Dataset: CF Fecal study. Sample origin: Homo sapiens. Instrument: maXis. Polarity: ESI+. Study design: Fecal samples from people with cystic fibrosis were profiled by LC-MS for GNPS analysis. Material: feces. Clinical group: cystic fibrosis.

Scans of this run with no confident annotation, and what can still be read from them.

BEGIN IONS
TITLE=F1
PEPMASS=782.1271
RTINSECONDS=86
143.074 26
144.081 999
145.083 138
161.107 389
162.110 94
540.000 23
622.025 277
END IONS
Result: Low-mass fragments fit 161.107 C10H13N2+, 144.081 C10H10N+. Formula: undetermined. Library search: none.

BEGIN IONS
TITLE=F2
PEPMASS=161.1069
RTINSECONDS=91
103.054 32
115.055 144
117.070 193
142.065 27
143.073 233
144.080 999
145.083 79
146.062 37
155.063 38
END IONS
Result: [M+H]+ of C10H12N2, probably Tryptamine, NCCc1c[nH]c2ccccc12. Likely class: Indoles and derivatives.
Candidates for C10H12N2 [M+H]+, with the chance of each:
  Tryptamine, NCCc1c[nH]c2ccccc12: 0.83
  other: 0.17
Annotated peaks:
  115.055 = C9H7+
  117.070 = C9H9+
  143.073 = C10H9N+•
  144.080 = C10H10N+

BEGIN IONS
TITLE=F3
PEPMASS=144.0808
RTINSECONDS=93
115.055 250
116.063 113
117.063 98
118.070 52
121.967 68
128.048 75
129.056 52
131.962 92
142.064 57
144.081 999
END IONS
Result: Ion formula C10H10N+; adduct and structure open. A better scan would help confirm this.

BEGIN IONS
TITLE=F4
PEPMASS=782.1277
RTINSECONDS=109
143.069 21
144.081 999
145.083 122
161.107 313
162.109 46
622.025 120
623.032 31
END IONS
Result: Low-mass fragments fit 161.107 C10H13N2+, 144.081 C10H10N+. Formula: undetermined. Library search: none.

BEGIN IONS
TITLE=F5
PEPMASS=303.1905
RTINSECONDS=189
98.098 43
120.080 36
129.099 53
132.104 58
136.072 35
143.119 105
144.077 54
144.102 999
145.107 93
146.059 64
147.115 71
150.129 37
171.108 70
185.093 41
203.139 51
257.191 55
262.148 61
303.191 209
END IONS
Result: Ion C14H27N2O5+, likely [M+H]+ of C14H26N2O5; structure open. A better scan would help confirm this.
Annotated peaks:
  144.102 = C7H14NO2+
  185.093 = C8H13N2O3+
  203.139 = C9H19N2O3+
  303.191 = C14H27N2O5+ precursor

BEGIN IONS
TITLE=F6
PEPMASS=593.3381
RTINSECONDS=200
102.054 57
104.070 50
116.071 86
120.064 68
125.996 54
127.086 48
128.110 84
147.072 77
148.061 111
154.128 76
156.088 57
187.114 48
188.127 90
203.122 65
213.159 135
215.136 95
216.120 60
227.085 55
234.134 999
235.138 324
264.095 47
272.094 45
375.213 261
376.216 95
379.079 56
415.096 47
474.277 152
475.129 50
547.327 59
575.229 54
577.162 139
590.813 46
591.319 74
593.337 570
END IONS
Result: Low-mass fragments fit 116.071 C5H10NO2+, 102.054 C4H8NO2+. Formula: undetermined. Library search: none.

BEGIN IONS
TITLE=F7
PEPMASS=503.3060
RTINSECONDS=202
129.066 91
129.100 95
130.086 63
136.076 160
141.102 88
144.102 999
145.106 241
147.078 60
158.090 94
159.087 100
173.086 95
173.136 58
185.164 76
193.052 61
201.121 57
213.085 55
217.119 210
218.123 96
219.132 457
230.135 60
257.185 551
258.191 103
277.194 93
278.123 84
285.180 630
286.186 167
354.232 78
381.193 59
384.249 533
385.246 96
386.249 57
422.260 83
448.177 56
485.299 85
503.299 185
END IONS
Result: Tentative composition C23H43N4O8+.
Annotated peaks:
  129.066 = C5H9N2O2+
  130.086 = C6H12NO2+
  136.076 = C8H10NO+
  141.102 = C7H13N2O+
  144.102 = C7H14NO2+
  159.087 = C5H11N4O2+
  185.164 = C10H21N2O+
  217.119 = C9H17N2O4+
  257.185 = C13H25N2O3+
  277.194 = C21H25+
  278.123 = C11H20NO7+
  285.180 = C14H25N2O4+
  384.249 = C19H34N3O5+
  386.249 = C15H36N3O8+
  485.299 = C23H41N4O7+

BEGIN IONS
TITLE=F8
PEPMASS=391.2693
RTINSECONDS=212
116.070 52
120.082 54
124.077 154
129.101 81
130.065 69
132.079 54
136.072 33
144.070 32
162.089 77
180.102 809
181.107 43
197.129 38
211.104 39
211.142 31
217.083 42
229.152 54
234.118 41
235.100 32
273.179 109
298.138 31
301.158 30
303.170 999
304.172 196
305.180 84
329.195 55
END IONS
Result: Low-mass fragments fit 130.065 C9H8N+, 116.070 C5H10NO2+. Formula: undetermined. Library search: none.

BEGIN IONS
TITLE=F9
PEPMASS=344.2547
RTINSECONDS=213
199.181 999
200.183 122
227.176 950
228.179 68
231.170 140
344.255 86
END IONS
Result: [M+H]+ of C17H33N3O4; a weak lead is Ile-Leu-Val, CCC(C)C(N)C(=O)NC(CC(C)C)C(=O)NC(C(=O)O)C(C)C or something close to it.
Candidates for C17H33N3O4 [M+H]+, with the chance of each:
  Leu-Leu-Val, CC(C)CC(N)C(=O)NC(CC(C)C)C(=O)NC(C(=O)O)C(C)C: 0.05
  Ile-Ile-Val, CCC(C)C(N)C(=O)NC(C(=O)NC(C(=O)O)C(C)C)C(C)CC: 0.05
  Ile-Leu-Val, CCC(C)C(N)C(=O)NC(CC(C)C)C(=O)NC(C(=O)O)C(C)C: 0.04
  Leu-Ile-Val, CCC(C)C(NC(=O)C(N)CC(C)C)C(=O)NC(C(=O)O)C(C)C: 0.03
  other: 0.83
Annotated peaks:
  199.181 = C11H23N2O+
  227.176 = C12H23N2O2+
  231.170 = C11H23N2O3+
  344.255 = C17H34N3O4+ precursor

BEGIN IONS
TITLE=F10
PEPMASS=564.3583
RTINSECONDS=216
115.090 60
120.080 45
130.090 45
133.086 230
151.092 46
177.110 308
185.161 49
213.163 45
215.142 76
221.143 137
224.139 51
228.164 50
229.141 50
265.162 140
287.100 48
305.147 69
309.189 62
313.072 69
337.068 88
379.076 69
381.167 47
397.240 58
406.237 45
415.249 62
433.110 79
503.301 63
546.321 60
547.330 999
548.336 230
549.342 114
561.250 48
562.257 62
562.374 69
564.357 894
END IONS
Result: Tentative composition C24H54NO13+. This ion alone may not settle the call.
Annotated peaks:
  133.086 = C6H13O3+
  213.163 = C16H21+
  215.142 = C15H19O+
  309.189 = C14H29O7+
  547.330 = C24H51O13+
  564.357 = C24H54NO13+ precursor

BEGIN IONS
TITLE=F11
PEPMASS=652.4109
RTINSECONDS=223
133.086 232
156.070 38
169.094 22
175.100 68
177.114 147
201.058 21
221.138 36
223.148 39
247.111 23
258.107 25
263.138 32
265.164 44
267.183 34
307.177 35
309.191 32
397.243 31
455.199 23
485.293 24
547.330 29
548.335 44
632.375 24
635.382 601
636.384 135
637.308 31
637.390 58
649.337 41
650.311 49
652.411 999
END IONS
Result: [M+NH4]+ of C28H58O15, probably HO-PEG14-OH, OCCOCCOCCOCCOCCOCCOCCOCCOCCOCCOCCOCCOCCOCCO. Likely class: Organooxygen compounds.
Candidates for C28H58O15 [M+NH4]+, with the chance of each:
  HO-PEG14-OH, OCCOCCOCCOCCOCCOCCOCCOCCOCCOCCOCCOCCOCCOCCO: 0.78
  other: 0.22
Annotated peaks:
  133.086 = C6H13O3+ (*CCOCCOCCO)
  175.100 = C11H13NO+•
  221.138 = C10H21O5+ (*CCOCCOCCOCCOCCO)
  223.148 = C17H19+
  265.164 = C12H25O6+ (*CCOCCOCCOCCOCCOCCO)
  309.191 = C14H29O7+ (*CCOCCOCCOCCOCCOCCOCCO)
  547.330 = C24H51O13+ (*OCCOCCOCCOCCOCCOCCOCCOCCOCCOCCOCCOCCO)
  635.382 = C28H59O15+
  652.411 = C28H62NO15+ precursor

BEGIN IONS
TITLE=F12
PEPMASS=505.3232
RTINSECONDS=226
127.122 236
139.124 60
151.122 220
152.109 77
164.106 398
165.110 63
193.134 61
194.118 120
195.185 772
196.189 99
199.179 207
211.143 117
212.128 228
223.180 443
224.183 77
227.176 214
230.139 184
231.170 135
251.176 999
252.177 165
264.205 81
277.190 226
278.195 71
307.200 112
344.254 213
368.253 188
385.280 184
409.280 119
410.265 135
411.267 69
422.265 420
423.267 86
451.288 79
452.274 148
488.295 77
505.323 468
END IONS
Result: Tentative formulas, best first: C23H45N4O8+ (96% of fragment height). Under C23H45N4O8+: fragment formulas: 488.295 C23H42N3O8+, 452.274 C23H38N3O6+, 422.265 C22H36N3O5+, 411.267 C18H39N2O8+, 410.265 C21H36N3O5+, 385.280 C19H37N4O4+, 368.253 C19H34N3O4+, 344.254 C17H34N3O4+, 277.190 C16H25N2O2+, 251.176 C14H23N2O2+, 231.170 C11H23N2O3+, 230.139 C11H20NO4+, 227.176 C12H23N2O2+, 223.180 C13H23N2O+, 212.128 C11H18NO3+, 211.143 C11H19N2O2+, 199.179 C11H23N2O+, 195.185 C12H23N2+, 194.118 C11H16NO2+, 193.134 C11H17N2O+, 164.106 C10H14NO+, 151.122 C9H15N2+, 127.122 C7H15N2+. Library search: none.

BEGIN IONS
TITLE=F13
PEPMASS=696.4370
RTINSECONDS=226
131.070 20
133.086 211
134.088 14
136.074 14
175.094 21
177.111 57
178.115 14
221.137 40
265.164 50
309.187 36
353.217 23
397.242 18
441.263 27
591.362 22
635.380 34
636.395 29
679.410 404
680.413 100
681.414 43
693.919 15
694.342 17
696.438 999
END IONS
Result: [M+NH4]+ of C30H62O16; a weak lead is HO-PEG15-OH, OCCOCCOCCOCCOCCOCCOCCOCCOCCOCCOCCOCCOCCOCCOCCO or something close to it. A better scan would help confirm this.
Candidates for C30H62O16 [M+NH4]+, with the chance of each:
  HO-PEG15-OH, OCCOCCOCCOCCOCCOCCOCCOCCOCCOCCOCCOCCOCCOCCOCCO: 0.28
  other: 0.72
Annotated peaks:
  131.070 = C6H11O3+
  133.086 = C6H13O3+
  177.111 = C8H17O4+
  265.164 = C12H25O6+
  353.217 = C16H33O8+
  679.410 = C30H63O16+
  696.438 = C30H66NO16+ precursor

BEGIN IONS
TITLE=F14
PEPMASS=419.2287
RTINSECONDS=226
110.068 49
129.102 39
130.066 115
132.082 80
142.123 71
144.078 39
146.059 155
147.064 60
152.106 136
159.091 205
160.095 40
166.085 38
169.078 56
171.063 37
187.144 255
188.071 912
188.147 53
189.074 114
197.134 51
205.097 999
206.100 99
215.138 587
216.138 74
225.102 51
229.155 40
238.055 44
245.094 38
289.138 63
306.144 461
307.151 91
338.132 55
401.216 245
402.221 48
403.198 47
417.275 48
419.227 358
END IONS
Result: Ion C21H31N4O5+, likely [M+H]+ of C21H30N4O5; structure open. Likely class: Polypeptides.
Candidates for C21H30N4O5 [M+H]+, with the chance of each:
  CCC(C)C(N)C(=O)NC(C(=O)NC(Cc1c[nH]c2ccccc12)C(=O)O)C(C)O: 0.07
  CC(C)CC(N)C(=O)NC(C(=O)NC(Cc1c[nH]c2ccccc12)C(=O)O)C(C)O: 0.04
  other: 0.89
Annotated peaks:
  130.066 = C9H8N+
  142.123 = C8H16NO+
  146.059 = C9H8NO+
  152.106 = C7H12N4+•
  159.091 = C10H11N2+
  187.144 = C9H19N2O2+
  188.071 = C11H10NO2+
  205.097 = C11H13N2O2+
  215.138 = C10H19N2O3+
  216.138 = C14H18NO+
  225.102 = C14H13N2O+
  229.155 = C11H21N2O3+
  306.144 = C15H20N3O4+
  401.216 = C21H29N4O4+
  403.198 = C20H27N4O5+
  419.227 = C21H31N4O5+ precursor

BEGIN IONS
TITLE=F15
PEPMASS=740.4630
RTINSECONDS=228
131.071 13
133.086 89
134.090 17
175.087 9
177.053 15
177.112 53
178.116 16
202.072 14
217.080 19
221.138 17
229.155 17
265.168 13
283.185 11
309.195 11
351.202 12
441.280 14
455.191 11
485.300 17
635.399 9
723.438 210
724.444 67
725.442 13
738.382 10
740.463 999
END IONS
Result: Tentatively HO-PEG16-OH, OCCOCCOCCOCCOCCOCCOCCOCCOCCOCCOCCOCCOCCOCCOCCOCCO (C32H66O17, [M+NH4]+). Likely class: Organooxygen compounds. A better scan would help confirm this.
Candidates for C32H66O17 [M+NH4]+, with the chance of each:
  HO-PEG16-OH, OCCOCCOCCOCCOCCOCCOCCOCCOCCOCCOCCOCCOCCOCCOCCOCCO: 0.63
  other: 0.37
Annotated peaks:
  131.071 = C6H11O3+
  133.086 = C6H13O3+
  177.112 = C8H17O4+
  221.138 = C10H21O5+
  351.202 = C16H31O8+
  723.438 = C32H67O17+
  740.463 = C32H70NO17+ precursor

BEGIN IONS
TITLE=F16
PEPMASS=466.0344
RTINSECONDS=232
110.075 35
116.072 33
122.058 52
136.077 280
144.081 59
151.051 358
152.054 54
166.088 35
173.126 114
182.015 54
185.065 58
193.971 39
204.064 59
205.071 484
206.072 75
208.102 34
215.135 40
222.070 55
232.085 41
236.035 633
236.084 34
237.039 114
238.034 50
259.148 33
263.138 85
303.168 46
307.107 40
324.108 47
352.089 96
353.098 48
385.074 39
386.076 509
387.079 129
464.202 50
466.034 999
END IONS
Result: Ion C16H15F3N3O6S2+, likely [M+H]+ of C16H14F3N3O6S2; structure open.
Annotated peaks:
  136.077 = C5H11FNO2+
  205.071 = C8H13O6+
  352.089 = C16H13F3N3O3+
  386.076 = C16H15F3N3O3S+
  466.034 = C16H15F3N3O6S2+ precursor
